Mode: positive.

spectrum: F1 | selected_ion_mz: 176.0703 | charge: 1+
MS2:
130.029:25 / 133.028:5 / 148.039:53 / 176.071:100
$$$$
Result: [M+H]+ of C10H9NO2; best candidate, uncertain: 2-ethylisoindole-1,3-dione, CCN1C(=O)c2ccccc2C1=O. (p = 0.57). RT 215 s.
Peak assignments: 133.028: C8H5O2+ (C2H5N lost); 148.039: C8H6NO2+ (C2H4 lost); 176.071: precursor
Candidates for C10H9NO2 [M+H]+, with the chance of each: 2-ethylisoindole-1,3-dione, CCN1C(=O)c2ccccc2C1=O: 57%; other: 43%

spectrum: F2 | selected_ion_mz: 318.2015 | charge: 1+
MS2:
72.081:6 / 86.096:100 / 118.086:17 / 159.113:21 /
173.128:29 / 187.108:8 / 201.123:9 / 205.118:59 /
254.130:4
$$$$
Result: Fragments with one fitting formula: 173.128 C8H17N2O2+, 159.113 C7H15N2O2+, 118.086 C5H12NO2+, 86.096 C5H12N+, 72.081 C4H10N+. Possible markers: 86.096 (leucine or isoleucine immonium). Ranked ion formulas (unconfirmed): C14H28N3O5+, score 0.39. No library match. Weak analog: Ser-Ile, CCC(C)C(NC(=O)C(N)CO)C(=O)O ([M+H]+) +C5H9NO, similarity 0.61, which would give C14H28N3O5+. RT 216 s.

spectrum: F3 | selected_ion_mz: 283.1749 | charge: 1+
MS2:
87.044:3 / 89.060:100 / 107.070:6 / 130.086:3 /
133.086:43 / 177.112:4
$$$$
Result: [M+H]+ of C12H26O7, probably Hexaethylene glycol, OCCOCCOCCOCCOCCOCCO. (p = 0.73). RT 223 s.
Peak assignments: 89.060: C4H9O2+ (piece *CCOCCO); 107.070: C4H11O3+ (piece *OCCOCCO); 133.086: C6H13O3+ (piece *CCOCCOCCO)
Candidates for C12H26O7 [M+H]+, with the chance of each: Hexaethylene glycol, OCCOCCOCCOCCOCCOCCO: 73%; other: 27%

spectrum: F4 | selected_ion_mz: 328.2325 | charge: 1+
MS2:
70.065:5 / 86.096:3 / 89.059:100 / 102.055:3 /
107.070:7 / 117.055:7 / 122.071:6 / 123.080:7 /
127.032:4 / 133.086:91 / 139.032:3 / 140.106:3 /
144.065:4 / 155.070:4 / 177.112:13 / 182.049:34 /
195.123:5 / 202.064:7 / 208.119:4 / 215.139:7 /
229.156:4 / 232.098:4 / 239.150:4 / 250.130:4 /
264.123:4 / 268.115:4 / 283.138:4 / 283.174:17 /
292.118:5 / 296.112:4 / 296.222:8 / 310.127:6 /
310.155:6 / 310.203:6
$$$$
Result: C14H34NO7+; most likely C14H30O7 as [M+NH4]+. No structure assigned. (p = 0.77). RT 224 s.
Peak assignments: 89.059: C4H9O2+; 107.070: C4H11O3+; 117.055: C5H9O3+; 123.080: C8H11O+; 133.086: C6H13O3+; 177.112: C8H17O4+; 195.123: C8H19O5+; 283.174: C12H27O7+ (C2H7N lost)
Candidates for C14H30O7 [M+NH4]+, with the chance of each: CCOCCOCCOCCOCCOCCOCCO: 14%; CCC(O)COCCOCCOCCOCCOCCO: 4%; other: 82%

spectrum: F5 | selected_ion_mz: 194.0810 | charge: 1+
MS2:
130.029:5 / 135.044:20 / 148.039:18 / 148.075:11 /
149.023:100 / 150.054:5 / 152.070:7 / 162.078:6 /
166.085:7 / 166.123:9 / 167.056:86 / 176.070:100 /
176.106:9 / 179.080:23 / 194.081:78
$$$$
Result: C10H12NO3+; most likely C10H11NO3 as [M+H]+. No structure assigned. (p = 0.85). RT 225 s.
Peak assignments: 135.044: C8H7O2+ (C2H5NO lost); 148.039: C8H6NO2+ (C2H6O lost); 148.075: C9H10NO+ (CH2O2 lost); 149.023: C8H5O3+ (C2H7N lost); 150.054: C8H8NO2+ (C2H4O lost); 152.070: C8H10NO2+ (C2H2O lost); 166.085: C9H12NO2+ (CO lost); 176.070: C10H10NO2+ (H2O lost); 194.081: precursor

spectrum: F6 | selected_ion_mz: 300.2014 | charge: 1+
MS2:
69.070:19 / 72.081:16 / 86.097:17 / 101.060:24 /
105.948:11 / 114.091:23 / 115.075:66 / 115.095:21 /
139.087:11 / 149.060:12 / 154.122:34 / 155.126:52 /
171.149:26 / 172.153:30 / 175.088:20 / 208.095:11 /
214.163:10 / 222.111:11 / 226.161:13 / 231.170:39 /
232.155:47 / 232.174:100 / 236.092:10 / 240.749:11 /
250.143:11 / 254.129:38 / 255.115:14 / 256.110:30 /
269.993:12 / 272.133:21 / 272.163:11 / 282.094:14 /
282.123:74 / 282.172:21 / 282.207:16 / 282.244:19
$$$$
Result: Fragments with one fitting formula: 171.149 C9H19N2O+, 86.097 C5H12N+, 72.081 C4H10N+, 69.070 C5H9+. Possible markers: 86.097 (leucine or isoleucine immonium). Formula: undetermined. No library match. RT 227 s.

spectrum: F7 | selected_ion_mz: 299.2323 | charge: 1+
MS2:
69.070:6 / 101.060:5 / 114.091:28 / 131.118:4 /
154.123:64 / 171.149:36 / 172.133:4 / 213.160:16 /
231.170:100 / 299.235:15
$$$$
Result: C16H31N2O3+; most likely C16H30N2O3 as [M+H]+. No structure assigned. (p = 0.73). RT 234 s.
Peak assignments: 69.070: C5H9+; 101.060: C5H9O2+; 114.091: C6H12NO+; 131.118: C6H15N2O+; 154.123: C9H16NO+; 171.149: C9H19N2O+; 213.160: C11H21N2O2+ (C5H10O lost); 231.170: C11H23N2O3+ (C5H8 lost); 299.235: precursor

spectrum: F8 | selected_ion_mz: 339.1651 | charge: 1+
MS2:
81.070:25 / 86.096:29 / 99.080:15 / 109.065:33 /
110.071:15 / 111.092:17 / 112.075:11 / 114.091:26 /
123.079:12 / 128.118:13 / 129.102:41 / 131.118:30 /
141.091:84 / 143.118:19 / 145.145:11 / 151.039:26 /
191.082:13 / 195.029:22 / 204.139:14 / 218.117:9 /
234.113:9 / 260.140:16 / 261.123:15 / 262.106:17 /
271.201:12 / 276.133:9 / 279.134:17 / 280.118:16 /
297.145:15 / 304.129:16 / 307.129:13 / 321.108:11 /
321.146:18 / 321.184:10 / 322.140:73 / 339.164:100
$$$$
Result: Ion formula probably C15H23N4O5+. A better scan would help confirm this. (p = 0.68). RT 236 s.
Peak assignments: 81.070: C6H9+; 86.096: C5H12N+; 99.080: C6H11O+; 109.065: C7H9O+; 110.071: C5H8N3+; 111.092: C6H11N2+; 112.075: C6H10NO+; 114.091: C6H12NO+; 123.079: C6H9N3+•; 128.118: C6H14N3+; 129.102: C6H13N2O+; 131.118: C6H15N2O+; 141.091: C8H13O2+; 143.118: C7H15N2O+; 145.145: C6H17N4+; 151.039: C8H7O3+; 191.082: C10H11N2O2+; 195.029: C9H7O5+; 204.139: C13H18NO+; 218.117: C13H16NO2+; 234.113: C13H16NO3+; 260.140: C14H18N3O2+ (CH5NO3 lost); 261.123: C14H17N2O3+ (CH6N2O2 lost); 262.106: C14H16NO4+ (CH7N3O lost); 276.133: C14H18N3O3+ (CH5NO2 lost); 279.134: C14H19N2O4+ (CH4N2O lost); 280.118: C14H18NO5+ (CH5N3 lost); 297.145: C14H21N2O5+ (CH2N2 lost); 304.129: C15H18N3O4+ (H2O + NH3 lost); 322.140: C15H20N3O5+ (NH3 lost); 339.164: precursor

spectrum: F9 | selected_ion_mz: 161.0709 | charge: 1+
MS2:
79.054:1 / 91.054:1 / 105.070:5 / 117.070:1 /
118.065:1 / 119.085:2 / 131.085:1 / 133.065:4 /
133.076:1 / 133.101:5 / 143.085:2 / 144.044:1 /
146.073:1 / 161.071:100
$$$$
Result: C9H9N2O+; most likely C9H8N2O as [M+H]+. No structure assigned. RT 239 s.

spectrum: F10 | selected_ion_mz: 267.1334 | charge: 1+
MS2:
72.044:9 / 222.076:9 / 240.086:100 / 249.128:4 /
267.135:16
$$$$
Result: Ion formula probably C13H19N2O4+. The call may need more than this one scan. Much of the strong signal is not assigned to this ion. RT 243 s.

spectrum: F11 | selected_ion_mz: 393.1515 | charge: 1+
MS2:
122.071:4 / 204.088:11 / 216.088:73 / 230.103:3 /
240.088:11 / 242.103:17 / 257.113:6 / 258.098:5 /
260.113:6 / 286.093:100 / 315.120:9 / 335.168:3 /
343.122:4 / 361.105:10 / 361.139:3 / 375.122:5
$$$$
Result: Ion formula probably C16H21N6O6+. (p = 0.61). RT 244 s.
Peak assignments: 122.071: C6H8N3+; 204.088: C9H10N5O+; 216.088: C10H10N5O+; 240.088: C12H10N5O+; 242.103: C12H12N5O+; 257.113: C11H17N2O5+; 286.093: C13H12N5O3+; 315.120: C14H15N6O3+ (C2H6O3 lost)
Candidates for C16H20N6O6 [M+H]+, with the chance of each: COC(=O)NC(C(=O)OC)C(O)Cc1c(C)nc2n(C)c3nc[nH]c3c(=O)n12: 25%; COC(Cc1c(C)nc2n(C)c3nc[nH]c3c(=O)n12)C(NC(=O)CO)C(=O)O (in silico): 3%; other: 72%

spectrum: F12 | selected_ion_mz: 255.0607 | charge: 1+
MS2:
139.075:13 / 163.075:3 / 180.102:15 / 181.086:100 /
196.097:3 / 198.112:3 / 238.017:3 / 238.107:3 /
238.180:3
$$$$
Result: Ion formula probably C10H11N2O6+. A better scan would help confirm this. Much of the strong signal is not assigned to this ion. RT 245 s.

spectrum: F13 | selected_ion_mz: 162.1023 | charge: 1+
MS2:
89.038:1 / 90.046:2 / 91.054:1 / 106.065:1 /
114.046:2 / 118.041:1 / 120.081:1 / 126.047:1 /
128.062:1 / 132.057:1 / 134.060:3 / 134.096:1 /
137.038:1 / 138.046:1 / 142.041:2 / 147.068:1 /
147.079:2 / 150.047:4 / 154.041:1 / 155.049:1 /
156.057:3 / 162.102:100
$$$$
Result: Fragments with one fitting formula: 134.096 C9H12N+, 120.081 C8H10N+, 106.065 C7H8N+, 91.054 C7H7+, 89.038 C7H5+. Formula: undetermined. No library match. RT 245 s.

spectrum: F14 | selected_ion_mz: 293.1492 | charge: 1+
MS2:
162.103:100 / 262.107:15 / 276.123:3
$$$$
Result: Ion formula C15H21N2O4+; adduct and structure open. A better scan would help confirm this. RT 246 s.

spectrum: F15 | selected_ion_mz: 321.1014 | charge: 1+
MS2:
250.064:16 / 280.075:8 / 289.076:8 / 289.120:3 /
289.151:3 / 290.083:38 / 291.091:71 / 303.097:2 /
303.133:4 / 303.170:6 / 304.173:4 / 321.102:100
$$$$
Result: Mass differences fit CH2O to 291.091, CH4O to 289.076. Ranked ion formulas (unconfirmed): C14H17N4O3S+, score 0.63; C22H13N2O+, score 0.19. The first would be C14H16N4O3S as [M+H]+. Under C14H17N4O3S+: fragments: 291.091 C13H15N4O2S+, 289.076 C13H13N4O2S+, 280.075 C12H14N3O3S+, 250.064 C11H12N3O2S+. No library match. RT 250 s.

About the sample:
Source given for the study: environmental samples
MS platform: Q Exactive
Preparation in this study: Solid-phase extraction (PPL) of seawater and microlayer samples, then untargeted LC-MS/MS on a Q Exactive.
Extract: solid-phase extraction (PPL)
Material: total organic matter
Setting: seaspray mesocosm
Title: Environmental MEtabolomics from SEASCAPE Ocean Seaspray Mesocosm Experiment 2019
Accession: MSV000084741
